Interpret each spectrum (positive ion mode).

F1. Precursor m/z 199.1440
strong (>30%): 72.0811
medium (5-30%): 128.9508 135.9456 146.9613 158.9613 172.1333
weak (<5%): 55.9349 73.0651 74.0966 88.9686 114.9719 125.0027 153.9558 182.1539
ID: Losses from the precursor: HCN to 172.1333. Tentative composition C10H19N2O2+. Confidence 0.51. Retention 127 s.

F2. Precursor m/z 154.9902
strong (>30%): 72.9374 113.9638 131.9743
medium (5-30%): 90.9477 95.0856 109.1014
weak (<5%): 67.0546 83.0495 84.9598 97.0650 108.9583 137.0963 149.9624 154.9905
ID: Likely inorganic or metal-containing ion. Confidence 0.80. Retention 137 s.

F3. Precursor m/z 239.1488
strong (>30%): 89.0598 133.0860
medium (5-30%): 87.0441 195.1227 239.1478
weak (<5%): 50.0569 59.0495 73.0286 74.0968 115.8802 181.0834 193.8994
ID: [M+H]+ of C10H22O6, probably pentaethylene glycol, OCCOCCOCCOCCOCCO. Likely class: Organooxygen compounds. Confidence 0.88. Retention 121 s.
Chance of each structure for C10H22O6 [M+H]+: pentaethylene glycol, OCCOCCOCCOCCOCCO: 0.88; not listed: 0.12

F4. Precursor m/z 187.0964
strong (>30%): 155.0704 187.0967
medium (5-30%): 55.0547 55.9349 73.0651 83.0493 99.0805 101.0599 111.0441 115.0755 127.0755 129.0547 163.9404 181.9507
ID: Losses from the precursor: CH4O to 155.0704, C5H8O4 to 55.0547. Peaks explained: 155.0704 C8H11O3+, 129.0547 C6H9O3+, 111.0441 C6H7O2+, 99.0805 C6H11O+, 83.0493 C5H7O+, 55.0547 C4H7+. Ion C9H15O4+, likely [M+H]+ of C9H14O4; structure open. Confidence 0.72. Retention 131 s.

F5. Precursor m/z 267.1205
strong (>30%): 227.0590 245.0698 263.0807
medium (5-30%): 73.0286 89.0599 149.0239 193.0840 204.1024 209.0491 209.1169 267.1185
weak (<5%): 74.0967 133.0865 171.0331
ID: Tentative composition C12H20NaO5+. A better scan would help confirm this. Much of the strong signal is not assigned to this ion. Retention 140 s.

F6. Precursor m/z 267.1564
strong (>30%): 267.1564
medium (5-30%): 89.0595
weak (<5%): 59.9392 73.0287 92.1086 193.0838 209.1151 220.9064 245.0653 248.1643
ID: Tentative composition C13H24NaO4+. Confidence 0.72. Retention 135 s.
Chance of each structure for C13H24O4 [M+Na]+: 2-[7-(1,3-dioxolan-2-yl)heptan-2-yl]-1,3-dioxolane, CC(CCCCCC1OCCO1)C1OCCO1: 0.20; 2-[7-(1,3-dioxolan-2-yl)heptyl]-1,3-dioxolane, C(CCCC1OCCO1)CCCC1OCCO1: 0.06; (4-hexan-3-yloxy-3-hydroxybutan-2-yl) prop-2-enoate, C=CC(=O)OC(C)C(O)COC(CC)CCC: 0.03; not listed: 0.71

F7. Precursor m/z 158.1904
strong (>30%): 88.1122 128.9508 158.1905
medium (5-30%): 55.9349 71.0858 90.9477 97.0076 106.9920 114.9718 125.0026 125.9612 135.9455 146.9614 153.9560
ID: Ion formula C10H24N+; adduct and structure open. Retention 133 s.

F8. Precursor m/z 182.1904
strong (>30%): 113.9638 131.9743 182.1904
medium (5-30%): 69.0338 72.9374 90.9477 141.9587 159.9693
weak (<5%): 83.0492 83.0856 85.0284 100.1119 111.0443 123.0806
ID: Ion formula C12H24N+; adduct and structure open. Much of the strong signal is not assigned to this ion. Retention 131 s.

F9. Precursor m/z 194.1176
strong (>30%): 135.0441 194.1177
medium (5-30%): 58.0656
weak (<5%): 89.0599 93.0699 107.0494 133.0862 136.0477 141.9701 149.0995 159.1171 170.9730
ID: Losses from the precursor: C3H9N to 135.0441. Ion C11H16NO2+, likely [M]+ of C11H16NO2; structure open. Confidence 0.87. Retention 137 s.
Chance of each structure for C11H16NO2 [M]+: (4-carboxyphenyl)methyl-trimethylazanium, C[N+](C)(C)Cc1ccc(C(=O)O)cc1: 0.57; (3-carboxyphenyl)methyl-trimethylazanium, C[N+](C)(C)Cc1cccc(C(=O)O)c1: 0.06; not listed: 0.37

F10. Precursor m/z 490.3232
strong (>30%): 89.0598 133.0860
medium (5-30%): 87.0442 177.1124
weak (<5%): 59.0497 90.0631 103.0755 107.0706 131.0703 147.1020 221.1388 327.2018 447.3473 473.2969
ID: [M+NH4]+ of C21H44O11, probably COCCOCCOCCOCCOCCOCCOCCOCCOCCOCCO. Likely class: Organooxygen compounds. Confidence 0.73. Retention 126 s.
Chance of each structure for C21H44O11 [M+NH4]+: COCCOCCOCCOCCOCCOCCOCCOCCOCCOCCO: 0.73; not listed: 0.27

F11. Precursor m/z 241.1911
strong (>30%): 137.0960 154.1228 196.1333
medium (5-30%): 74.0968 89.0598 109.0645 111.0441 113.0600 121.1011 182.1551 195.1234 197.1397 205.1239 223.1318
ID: Losses from the precursor: C2H7N to 196.1333. Main product ions: 196.1333 C11H18NO2+, 154.1228 C9H16NO+, 137.0960 C9H13O+, 111.0441 C6H7O2+. Ion C13H25N2O2+, likely [M+H]+ of C13H24N2O2; structure open. Confidence 0.80. Retention 128 s.

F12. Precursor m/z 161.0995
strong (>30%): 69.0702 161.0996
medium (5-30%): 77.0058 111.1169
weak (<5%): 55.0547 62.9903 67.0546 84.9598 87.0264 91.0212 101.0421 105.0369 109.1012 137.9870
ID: Ion C8H17OS+, likely [M+H]+ of C8H16OS; structure open. Confidence 0.85. Retention 123 s.
Chance of each structure for C8H16OS [M+H]+: 1-sulfinyloctane, CCCCCCCC=S=O: 0.22; 3-butyl-1-oxido-2,3,4,5-tetrahydrothiophen-1-ium, CCCCC1CC[S+]([O-])C1: 0.04; 2,4,6-trimethylthiane 1-oxide, CC1CC(C)S(=O)C(C)C1: 0.04; not listed: 0.70

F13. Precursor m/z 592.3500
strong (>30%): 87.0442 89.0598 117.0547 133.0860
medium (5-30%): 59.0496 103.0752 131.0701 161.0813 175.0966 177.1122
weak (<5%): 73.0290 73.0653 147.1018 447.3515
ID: Main product ions: 133.0860 C6H13O3+, 89.0598 C4H9O2+. [M+NH4]+ of C25H50O14, probably COC(=O)COCCOCCOCCOCCOCCOCCOCCOCCOCCOCCOCCO. Likely class: Carboxylic acids and derivatives. Confidence 0.71. Retention 139 s.
Chance of each structure for C25H50O14 [M+NH4]+: COC(=O)COCCOCCOCCOCCOCCOCCOCCOCCOCCOCCOCCO: 0.71; not listed: 0.29

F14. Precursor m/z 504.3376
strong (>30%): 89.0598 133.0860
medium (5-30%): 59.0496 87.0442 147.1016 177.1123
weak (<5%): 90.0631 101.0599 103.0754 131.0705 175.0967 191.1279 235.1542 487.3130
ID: Tentatively CCOCCOCCOCCOCCOCCOCCOCCOCCOCCOCCO (C22H46O11, [M+NH4]+). Likely class: Organooxygen compounds. Confidence 0.62. Retention 135 s.
Chance of each structure for C22H46O11 [M+NH4]+: CCOCCOCCOCCOCCOCCOCCOCCOCCOCCOCCO: 0.62; OCCOCCOCCOCCOCCCCOCCOCCOCCOCCOCCO: 0.03; not listed: 0.35

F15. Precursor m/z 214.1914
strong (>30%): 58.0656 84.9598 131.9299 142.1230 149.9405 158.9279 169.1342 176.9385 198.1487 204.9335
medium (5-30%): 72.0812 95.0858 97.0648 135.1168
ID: Losses from the precursor: C2H7N to 169.1342. Low-mass fragments fit 169.1342 C9H17N2O+, 142.1230 C8H16NO+, 95.0858 C7H11+, 72.0812 C4H10N+, 58.0656 C3H8N+. Retention 127 s.

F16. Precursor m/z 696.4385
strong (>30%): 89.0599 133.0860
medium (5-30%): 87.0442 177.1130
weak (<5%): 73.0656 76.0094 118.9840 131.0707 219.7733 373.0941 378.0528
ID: Assigned ions: 177.1130 C8H17O4+, 133.0860 C6H13O3+, 89.0599 C4H9O2+, 87.0442 C4H7O2+. [M+NH4]+ of C30H62O16, probably HO-PEG15-OH, OCCOCCOCCOCCOCCOCCOCCOCCOCCOCCOCCOCCOCCOCCOCCO. Likely class: Organooxygen compounds. Confidence 0.89. Retention 136 s.
Chance of each structure for C30H62O16 [M+NH4]+: HO-PEG15-OH, OCCOCCOCCOCCOCCOCCOCCOCCOCCOCCOCCOCCOCCOCCOCCO: 0.89; not listed: 0.11

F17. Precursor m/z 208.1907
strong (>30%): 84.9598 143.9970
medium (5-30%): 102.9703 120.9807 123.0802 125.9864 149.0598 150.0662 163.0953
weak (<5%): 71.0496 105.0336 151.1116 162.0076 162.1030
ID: Tentative composition C10H26NO3+. This spectrum alone may not be enough to confirm it. Much of the strong signal is not assigned to this ion. Retention 134 s.

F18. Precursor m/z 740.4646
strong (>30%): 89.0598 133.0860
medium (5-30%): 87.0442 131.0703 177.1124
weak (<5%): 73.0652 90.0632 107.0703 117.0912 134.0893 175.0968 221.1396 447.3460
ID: [M+NH4]+ of C32H66O17, probably HO-PEG16-OH, OCCOCCOCCOCCOCCOCCOCCOCCOCCOCCOCCOCCOCCOCCOCCOCCO. Likely class: Organooxygen compounds. Confidence 0.84. Retention 138 s.
Chance of each structure for C32H66O17 [M+NH4]+: HO-PEG16-OH, OCCOCCOCCOCCOCCOCCOCCOCCOCCOCCOCCOCCOCCOCCOCCOCCO: 0.84; not listed: 0.16

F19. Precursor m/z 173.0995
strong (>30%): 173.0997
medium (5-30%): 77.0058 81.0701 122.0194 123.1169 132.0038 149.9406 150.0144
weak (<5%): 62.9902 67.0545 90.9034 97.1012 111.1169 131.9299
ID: Tentative composition C9H17OS+. A better scan would help confirm this. Retention 137 s.

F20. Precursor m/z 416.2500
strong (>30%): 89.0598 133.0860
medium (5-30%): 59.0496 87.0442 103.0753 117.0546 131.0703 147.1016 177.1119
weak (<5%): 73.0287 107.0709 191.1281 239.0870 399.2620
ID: Ion C17H38NO10+, likely [M+NH4]+ of C17H34O10; structure open. Confidence 0.75. Retention 125 s.
Chance of each structure for C17H34O10 [M+NH4]+: COC(=O)COCCOCCOCCOCCOCCOCCOCCO: 0.23; O=C(O)CCOCCOCCOCCOCCOCCOCCOCCO: 0.20; not listed: 0.57

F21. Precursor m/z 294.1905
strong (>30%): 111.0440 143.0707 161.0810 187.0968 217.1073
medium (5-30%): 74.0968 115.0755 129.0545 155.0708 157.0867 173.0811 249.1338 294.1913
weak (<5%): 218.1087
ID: Losses from the precursor: C2H7N to 249.1338. Ion C13H28NO6+, likely [M+NH4]+ of C13H24O6; structure open. Confidence 0.80. Retention 130 s.

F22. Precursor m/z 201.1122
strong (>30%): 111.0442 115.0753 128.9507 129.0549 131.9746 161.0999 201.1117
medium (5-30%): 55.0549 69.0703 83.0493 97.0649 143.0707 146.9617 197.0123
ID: Losses from the precursor: C5H8O4 to 69.0703, C6H10O4 to 55.0549. Peaks explained: 129.0549 C6H9O3+, 111.0442 C6H7O2+. Ion formula C10H17O4+; adduct and structure open. Confidence 0.94. Retention 139 s.
Chance of each structure for C10H16O4 [M+H]+: 1,6-dioxacyclododecane-7,12-dione, O=C1CCCCC(=O)OCCCCO1: 0.10; 2-methyl-1,5-dioxacycloundecane-6,11-dione, CC1CCOC(=O)CCCCC(=O)O1: 0.03; not listed: 0.87

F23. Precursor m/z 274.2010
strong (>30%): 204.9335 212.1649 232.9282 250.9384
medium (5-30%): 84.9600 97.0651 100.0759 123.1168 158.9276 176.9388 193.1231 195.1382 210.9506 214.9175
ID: Likely inorganic or metal-containing ion. Confidence 0.80. Retention 125 s.

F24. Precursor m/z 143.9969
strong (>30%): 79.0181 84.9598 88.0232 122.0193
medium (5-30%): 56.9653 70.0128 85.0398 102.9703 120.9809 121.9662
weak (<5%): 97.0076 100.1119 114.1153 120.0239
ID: Low-mass fragments fit 79.0181 C5H3O+. Retention 139 s.

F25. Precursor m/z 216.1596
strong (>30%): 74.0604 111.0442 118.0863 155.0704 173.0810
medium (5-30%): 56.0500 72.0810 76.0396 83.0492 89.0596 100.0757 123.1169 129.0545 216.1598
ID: Ion C11H22NO3+, likely [M+H]+ of C11H21NO3; structure open. Confidence 0.92. Retention 129 s.

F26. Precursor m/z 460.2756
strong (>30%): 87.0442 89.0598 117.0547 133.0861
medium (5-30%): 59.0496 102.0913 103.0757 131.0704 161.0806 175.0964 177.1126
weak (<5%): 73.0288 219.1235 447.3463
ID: Ion C19H42NO11+, likely [M+NH4]+ of C19H38O11; structure open. Confidence 0.80. Retention 129 s.
Chance of each structure for C19H38O11 [M+NH4]+: O=C(O)CCOCCOCCOCCOCCOCCOCCOCCOCCO: 0.48; COC(=O)COCCOCCOCCOCCOCCOCCOCCOCCO: 0.13; not listed: 0.39

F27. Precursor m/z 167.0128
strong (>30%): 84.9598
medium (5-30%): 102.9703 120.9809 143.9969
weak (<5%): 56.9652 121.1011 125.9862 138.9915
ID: Reads as calcium adduct ion (CaC5H7N2O2+). Confidence 0.89. Retention 134 s.

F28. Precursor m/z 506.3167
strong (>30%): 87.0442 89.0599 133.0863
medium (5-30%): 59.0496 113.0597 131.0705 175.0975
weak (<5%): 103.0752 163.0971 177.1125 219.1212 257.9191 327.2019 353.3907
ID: Tentative composition C21H48NO12+. Likely class: Organooxygen compounds. Confidence 0.69. Retention 120 s.
Chance of each structure for C21H44O12 [M+NH4]+: OCCOCCOCC(COCCOCCO)(COCCOCCO)COCCOCCO: 0.10; COC(O)COCCOCCOCCOCCOCCOCCOCCOCCOCCO: 0.05; not listed: 0.85

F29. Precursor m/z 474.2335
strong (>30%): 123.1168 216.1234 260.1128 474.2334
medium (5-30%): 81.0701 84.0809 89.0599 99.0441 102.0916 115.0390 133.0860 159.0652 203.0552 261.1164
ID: Tentative composition C22H36NO10+. Confidence 0.70. Retention 122 s.

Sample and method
Source given for the study: environmental samples
Instrument: Q Exactive
Preparation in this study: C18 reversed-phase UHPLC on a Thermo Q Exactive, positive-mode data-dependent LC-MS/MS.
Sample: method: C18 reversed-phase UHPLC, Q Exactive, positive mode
Title: EMP 500 Metabolomics
